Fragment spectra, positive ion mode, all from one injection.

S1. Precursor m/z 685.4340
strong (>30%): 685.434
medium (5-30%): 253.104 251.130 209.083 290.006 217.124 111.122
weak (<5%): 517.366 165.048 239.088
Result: Best ion formula, uncertain: C42H63NaO4P+. Another ion of the same compound would help confirm this. Observed at 612 s.

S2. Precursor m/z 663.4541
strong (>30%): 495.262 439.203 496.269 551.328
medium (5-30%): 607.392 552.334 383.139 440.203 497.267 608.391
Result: [M+H]+ of C42H63O4P, probably Tris(2,4-di-tert-butylphenyl)phosphate, CC(C)(C)c1ccc(OP(=O)(Oc2ccc(C(C)(C)C)cc2C(C)(C)C)Oc2ccc(C(C)(C)C)cc2C(C)(C)C)c(C(C)(C)C)c1. Observed at 617 s.

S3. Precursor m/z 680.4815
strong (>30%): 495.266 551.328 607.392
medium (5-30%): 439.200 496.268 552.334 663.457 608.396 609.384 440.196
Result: [M+NH4]+ of C42H63O4P, probably Tris(2,4-di-tert-butylphenyl)phosphate, CC(C)(C)c1ccc(OP(=O)(Oc2ccc(C(C)(C)C)cc2C(C)(C)C)Oc2ccc(C(C)(C)C)cc2C(C)(C)C)c(C(C)(C)C)c1. Likely class: Organic phosphoric acids and derivatives. This scan alone may not settle the call. Observed at 618 s.
Peak assignments: 440.196: C25H31NO4P+; 495.266: C30H40O4P+; 551.328: C34H48O4P+; 607.392: C38H56O4P+ loss of C4H11N; 663.457: C42H64O4P+ loss of NH3
Candidates for C42H63O4P [M+NH4]+, with the chance of each: Tris(2,4-di-tert-butylphenyl)phosphate, CC(C)(C)c1ccc(OP(=O)(Oc2ccc(C(C)(C)C)cc2C(C)(C)C)Oc2ccc(C(C)(C)C)cc2C(C)(C)C)c(C(C)(C)C)c1 (74%); something else (26%)

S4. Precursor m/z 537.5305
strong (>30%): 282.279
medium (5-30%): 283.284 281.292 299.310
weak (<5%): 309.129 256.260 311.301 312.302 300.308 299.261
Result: Tentatively N-[2-(hexadecanoylamino)ethyl]hexadecanamide, CCCCCCCCCCCCCCCC(=O)NCCNC(=O)CCCCCCCCCCCCCCC or a related isomer (C34H68N2O2, [M+H]+). This scan alone may not settle the call. Observed at 624 s.
Peak assignments: 282.279: C18H36NO+
Candidates for C34H68N2O2 [M+H]+, with the chance of each: N-[2-(hexadecanoylamino)ethyl]hexadecanamide, CCCCCCCCCCCCCCCC(=O)NCCNC(=O)CCCCCCCCCCCCCCC (59%); something else (41%)

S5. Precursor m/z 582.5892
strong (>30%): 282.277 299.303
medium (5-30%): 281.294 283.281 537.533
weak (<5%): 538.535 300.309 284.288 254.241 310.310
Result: Best ion formula, uncertain: C36H76N3O2+. Observed at 627 s.
Peak assignments: 281.294: C18H37N2+; 282.277: C18H36NO+; 537.533: C34H69N2O2+ loss of C2H7N
Candidates for C36H72N2O2 [M+NH4]+, with the chance of each: N-[2-(hexadecanoylamino)ethyl]octadecanamide, CCCCCCCCCCCCCCCCCC(=O)NCCNC(=O)CCCCCCCCCCCCCCC (43%); something else (57%)

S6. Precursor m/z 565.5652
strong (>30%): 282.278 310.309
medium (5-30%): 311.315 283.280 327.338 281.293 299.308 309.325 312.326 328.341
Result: [M+H]+ of C36H72N2O2; probably N-[2-(hexadecanoylamino)ethyl]octadecanamide, CCCCCCCCCCCCCCCCCC(=O)NCCNC(=O)CCCCCCCCCCCCCCC or a near isomer. Observed at 690 s.
Peak assignments: 282.278: C18H36NO+; 299.308: C18H39N2O+; 309.325: C20H41N2+; 310.309: C20H40NO+; 312.326: C20H42NO+; 327.338: C20H43N2O+
Candidates for C36H72N2O2 [M+H]+, with the chance of each: N-[2-(hexadecanoylamino)ethyl]octadecanamide, CCCCCCCCCCCCCCCCCC(=O)NCCNC(=O)CCCCCCCCCCCCCCC (72%); something else (28%)

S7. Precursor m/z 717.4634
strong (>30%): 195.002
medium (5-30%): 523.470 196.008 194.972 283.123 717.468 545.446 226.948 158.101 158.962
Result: Best ion formula, uncertain: C36H71NaO10P+. Observed at 695 s.
Peak assignments: 195.002: C3H9NaO6P+; 717.468: precursor

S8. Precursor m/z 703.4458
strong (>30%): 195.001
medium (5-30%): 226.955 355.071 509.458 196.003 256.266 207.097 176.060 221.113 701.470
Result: Best ion formula, uncertain: C35H69NaO10P+. Observed at 705 s.
Peak assignments: 221.113: C11H18NaO3+

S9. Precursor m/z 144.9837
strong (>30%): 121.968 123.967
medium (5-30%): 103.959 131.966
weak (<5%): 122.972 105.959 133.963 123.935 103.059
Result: Best ion formula, uncertain: C5H2N2NaS+. The call may need more than this one scan. Some main peaks are unassigned, so the spectrum may be mixed. Observed at 731 s.

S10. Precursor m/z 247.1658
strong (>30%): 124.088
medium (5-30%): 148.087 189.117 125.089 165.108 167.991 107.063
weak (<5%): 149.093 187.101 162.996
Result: Best ion formula, uncertain: C12H19N6+. This scan alone may not settle the call. Observed at 733 s.
Peak assignments: 124.088: C6H10N3+; 148.087: C8H10N3+ loss of C4H9N3

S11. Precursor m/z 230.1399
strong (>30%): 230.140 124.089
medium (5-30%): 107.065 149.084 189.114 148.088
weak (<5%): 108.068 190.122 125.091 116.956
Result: Best ion formula, uncertain: C12H16N5+. This scan alone may not settle the call. Observed at 740 s.

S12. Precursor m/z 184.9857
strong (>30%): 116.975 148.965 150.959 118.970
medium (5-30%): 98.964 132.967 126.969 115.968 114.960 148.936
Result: Likely inorganic or metal-containing ion. Observed at 744 s.

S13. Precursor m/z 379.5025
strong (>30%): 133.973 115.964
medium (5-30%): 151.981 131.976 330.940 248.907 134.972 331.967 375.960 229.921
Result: Likely inorganic or metal-containing ion. This scan alone may not settle the call. Observed at 760 s.

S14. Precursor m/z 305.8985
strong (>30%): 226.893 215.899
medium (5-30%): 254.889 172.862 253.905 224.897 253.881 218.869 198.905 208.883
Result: Likely inorganic or metal-containing ion. This scan alone may not settle the call. Observed at 761 s.

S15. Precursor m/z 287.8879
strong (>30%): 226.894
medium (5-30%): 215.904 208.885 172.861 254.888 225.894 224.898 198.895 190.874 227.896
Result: Likely inorganic or metal-containing ion. Observed at 763 s.

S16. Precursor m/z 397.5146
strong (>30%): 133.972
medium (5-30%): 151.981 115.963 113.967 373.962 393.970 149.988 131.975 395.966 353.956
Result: Likely inorganic or metal-containing ion. Observed at 769 s.

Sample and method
Acquired on: maXis
Run type: blank
Dataset: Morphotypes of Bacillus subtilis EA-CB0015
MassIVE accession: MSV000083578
